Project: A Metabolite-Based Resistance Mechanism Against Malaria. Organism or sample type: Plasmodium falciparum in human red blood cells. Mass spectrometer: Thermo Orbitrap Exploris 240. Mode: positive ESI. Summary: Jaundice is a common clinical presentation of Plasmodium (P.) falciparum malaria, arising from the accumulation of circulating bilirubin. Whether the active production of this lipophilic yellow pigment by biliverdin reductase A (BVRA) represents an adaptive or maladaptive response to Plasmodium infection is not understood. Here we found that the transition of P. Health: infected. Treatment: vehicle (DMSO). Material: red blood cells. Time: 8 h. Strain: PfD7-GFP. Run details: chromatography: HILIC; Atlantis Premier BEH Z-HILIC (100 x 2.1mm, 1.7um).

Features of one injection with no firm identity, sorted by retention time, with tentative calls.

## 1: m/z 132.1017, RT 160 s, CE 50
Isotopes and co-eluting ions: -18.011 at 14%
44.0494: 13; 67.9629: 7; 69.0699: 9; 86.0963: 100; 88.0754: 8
C6H14NO2+; most likely C6H13NO2 as [M+H]+. No structure assigned. Class: Carboxylic acids and derivatives. Estimated probability 0.85.
Candidates for C6H13NO2 [M+H]+, with the chance of each: Leucine, CC(C)CC(N)C(=O)O (0.34) | none of these (0.66)
Peaks: 44.0494 C2H6N+ loss of C4H8O2 | 69.0699 C5H9+ loss of CH5NO2 | 86.0963 C5H12N+ loss of CH2O2 | 88.0754 C4H10NO+ loss of C2H4O

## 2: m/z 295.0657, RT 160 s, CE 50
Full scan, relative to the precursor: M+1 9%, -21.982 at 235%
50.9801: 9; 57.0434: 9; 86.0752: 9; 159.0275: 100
Ion formula probably C10H8N8NaO2+. A better scan would help confirm this. Estimated probability 0.81.
Peaks: 159.0275 C5H4N4NaO+ loss of C5H4N4O

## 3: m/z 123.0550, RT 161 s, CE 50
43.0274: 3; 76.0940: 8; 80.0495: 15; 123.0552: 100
C6H7N2O+; most likely C6H6N2O as [M+H]+. No structure assigned. Estimated probability 0.87.
Candidates for C6H6N2O [M+H]+, with the chance of each: Nicotinamide, NC(=O)c1cccnc1 (0.43) | Isonicotinamide, NC(=O)c1ccncc1 (0.10) | 4H-pyrrolo[1,2-e][1,2,5]oxadiazine, C1=NOc2cccn2C1 (0.08) | none of these (0.39)
Peaks: 80.0495 C5H6N+ loss of HNCO | 123.0552 C6H7N2O+ (precursor)

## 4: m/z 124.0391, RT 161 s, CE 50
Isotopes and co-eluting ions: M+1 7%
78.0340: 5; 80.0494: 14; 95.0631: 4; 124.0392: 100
C6H6NO2+; most likely C6H5NO2 as [M+H]+. No structure assigned. Estimated probability 0.83.
Candidates for C6H5NO2 [M+H]+, with the chance of each: nicotinic acid, O=C(O)c1cccnc1 (0.49) | Picolinic acid, O=C(O)c1ccccn1 (0.18) | Isonicotinic acid, O=C(O)c1ccncc1 (0.10) | none of these (0.23)
Peaks: 78.0340 C5H4N+ loss of CH2O2 | 80.0494 C5H6N+ loss of CO2 | 124.0392 C6H6NO2+ (precursor)

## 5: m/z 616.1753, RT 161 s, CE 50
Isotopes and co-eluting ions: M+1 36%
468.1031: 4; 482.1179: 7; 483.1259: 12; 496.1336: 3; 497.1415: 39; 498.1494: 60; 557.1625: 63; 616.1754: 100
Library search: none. Candidate ion formulas, none certain: C24H36NNaO14P+ 0.40.

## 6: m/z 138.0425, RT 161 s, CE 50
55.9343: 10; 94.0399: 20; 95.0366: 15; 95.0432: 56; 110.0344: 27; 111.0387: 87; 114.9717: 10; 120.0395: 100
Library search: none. Formula: undetermined. By mass alone: 110.0344 C4H4N3O+, 94.0399 C4H4N3+. The spectrum may be mixed.

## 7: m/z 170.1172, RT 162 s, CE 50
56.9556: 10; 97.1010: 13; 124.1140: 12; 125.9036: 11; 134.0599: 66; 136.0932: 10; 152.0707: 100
Ion formula probably C9H16NO2+. Some main peaks are unassigned, so the spectrum may be mixed. The spectrum may be mixed.

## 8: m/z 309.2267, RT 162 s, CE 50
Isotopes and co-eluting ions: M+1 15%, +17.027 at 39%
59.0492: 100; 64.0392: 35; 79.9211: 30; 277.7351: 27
Ion formula probably C15H33O6+. Estimated probability 0.52.
Candidates for C15H32O6 [M+H]+, with the chance of each: PPG (5), CC(O)COC(C)COC(C)COC(C)COC(C)CO (0.42) | none of these (0.58)
Peaks: 59.0492 C3H7O+
